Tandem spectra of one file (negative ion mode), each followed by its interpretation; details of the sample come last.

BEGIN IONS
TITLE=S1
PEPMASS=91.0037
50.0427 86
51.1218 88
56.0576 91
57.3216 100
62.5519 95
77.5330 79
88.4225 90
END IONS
Ion formula probably C2H3O4-. A better scan would help confirm this. Some main peaks are unassigned, so the spectrum may be mixed. Observed at 6.7 min. Energy setting: 57.

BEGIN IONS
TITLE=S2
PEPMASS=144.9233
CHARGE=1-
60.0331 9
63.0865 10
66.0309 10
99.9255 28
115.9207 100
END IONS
Reads as inorganic or metal-containing ion. Observed at 6.8 min. Energy setting: 57.

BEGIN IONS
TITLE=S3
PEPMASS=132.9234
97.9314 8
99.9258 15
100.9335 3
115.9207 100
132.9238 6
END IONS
Reads as inorganic or metal-containing ion. A better scan would help confirm this. Observed at 6.8 min. Energy setting: 57.

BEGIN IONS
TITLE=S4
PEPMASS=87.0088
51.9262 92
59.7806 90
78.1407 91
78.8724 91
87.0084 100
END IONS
Ion formula probably C3H3O3-. A better scan would help confirm this. Some main peaks are unassigned, so the spectrum may be mixed. Observed at 6.8 min. Energy setting: 57.

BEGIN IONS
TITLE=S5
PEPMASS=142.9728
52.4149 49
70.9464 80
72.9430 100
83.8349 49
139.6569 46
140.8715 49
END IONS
Reads as inorganic or metal-containing ion. A better scan would help confirm this. Observed at 6.8 min. Energy setting: 57.

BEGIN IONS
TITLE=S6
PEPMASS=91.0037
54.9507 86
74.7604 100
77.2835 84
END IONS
Ion formula probably C2H3O4-. A better scan would help confirm this. Some main peaks are unassigned, so the spectrum may be mixed. Observed at 6.8 min. Energy setting: 57.

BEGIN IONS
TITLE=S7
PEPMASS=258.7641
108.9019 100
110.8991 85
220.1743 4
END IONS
Reads as inorganic or metal-containing ion. A better scan would help confirm this. Observed at 6.8 min. Energy setting: 57.

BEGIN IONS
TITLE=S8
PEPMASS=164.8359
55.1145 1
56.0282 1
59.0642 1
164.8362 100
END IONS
Reads as inorganic or metal-containing ion. A better scan would help confirm this. Observed at 6.9 min. Energy setting: 57.

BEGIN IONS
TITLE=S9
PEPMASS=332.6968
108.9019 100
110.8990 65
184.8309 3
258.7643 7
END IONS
Reads as inorganic or metal-containing ion. Observed at 6.9 min. Energy setting: 57.

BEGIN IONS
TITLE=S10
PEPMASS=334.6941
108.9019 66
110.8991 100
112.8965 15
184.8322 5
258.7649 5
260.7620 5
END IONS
Reads as inorganic or metal-containing ion. Observed at 6.9 min. Energy setting: 57.

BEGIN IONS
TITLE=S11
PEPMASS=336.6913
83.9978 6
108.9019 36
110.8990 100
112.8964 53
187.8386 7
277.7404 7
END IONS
Reads as inorganic or metal-containing ion. Observed at 6.9 min. Energy setting: 57.

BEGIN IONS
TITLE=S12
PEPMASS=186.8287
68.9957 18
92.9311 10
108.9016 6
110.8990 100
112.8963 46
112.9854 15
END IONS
Reads as inorganic or metal-containing ion. Observed at 6.9 min. Energy setting: 57.

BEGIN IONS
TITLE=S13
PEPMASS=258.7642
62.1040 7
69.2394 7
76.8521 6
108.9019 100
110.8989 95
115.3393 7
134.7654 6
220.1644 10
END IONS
Reads as inorganic or metal-containing ion. A better scan would help confirm this. Observed at 6.9 min. Energy setting: 57.

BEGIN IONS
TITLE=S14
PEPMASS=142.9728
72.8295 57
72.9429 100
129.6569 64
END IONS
Reads as inorganic or metal-containing ion. A better scan would help confirm this. Observed at 6.9 min. Energy setting: 57.

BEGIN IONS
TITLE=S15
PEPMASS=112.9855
68.9958 100 CF3- (loss of CO2)
112.9857 3 C2F3O2- (precursor)
END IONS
Likely Trifluoroacetic acid, O=C(O)C(F)(F)F (C2HF3O2, [M-H]-). Class: Carboxylic acids and derivatives. A better scan would help confirm this. Observed at 6.9 min. Energy setting: 57.
Ranked candidates for C2HF3O2 [M-H]-: Trifluoroacetic acid, O=C(O)C(F)(F)F 0.77; none of these 0.23

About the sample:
Organism: Homo sapiens
Acquired on: Thermo Q Exactive HF hybrid Orbitrap
Material: A549 cells
Time: 4 days
Strain: A549
Treatment: mock infection (DMEM only)
Run details: genotype: Human
Data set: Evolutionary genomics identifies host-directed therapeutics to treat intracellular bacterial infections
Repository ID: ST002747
